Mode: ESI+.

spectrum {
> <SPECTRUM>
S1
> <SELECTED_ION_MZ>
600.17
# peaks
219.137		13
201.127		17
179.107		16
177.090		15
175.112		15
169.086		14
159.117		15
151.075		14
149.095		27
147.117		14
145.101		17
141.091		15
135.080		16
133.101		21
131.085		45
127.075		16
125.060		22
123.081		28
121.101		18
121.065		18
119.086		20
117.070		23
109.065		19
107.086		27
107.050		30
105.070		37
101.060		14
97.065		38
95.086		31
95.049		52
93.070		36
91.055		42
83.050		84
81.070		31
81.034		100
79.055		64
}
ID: Fragments with one fitting formula: 159.117 C12H15+, 147.117 C11H15+, 145.101 C11H13+, 133.101 C10H13+, 131.085 C10H11+, 121.101 C9H13+, 119.086 C9H11+, 117.070 C9H9+, 107.086 C8H11+, 105.070 C8H9+, 95.086 C7H11+, 93.070 C7H9+, 91.055 C7H7+, 81.070 C6H9+, 81.034 C5H5O+, 79.055 C6H7+. Possible markers: 91.055 (benzyl or tropylium). RT = 3.2 min

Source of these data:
Sample origin: Homo sapiens
Mass spectrometer: Q Exactive
Study design: Fecal samples from participants of a citizen-science gut microbiome project (American Gut and UK gut) were analysed by mass spectrometry.
Material: feces
Method: Q Exactive
Project: AMG SeedGrant
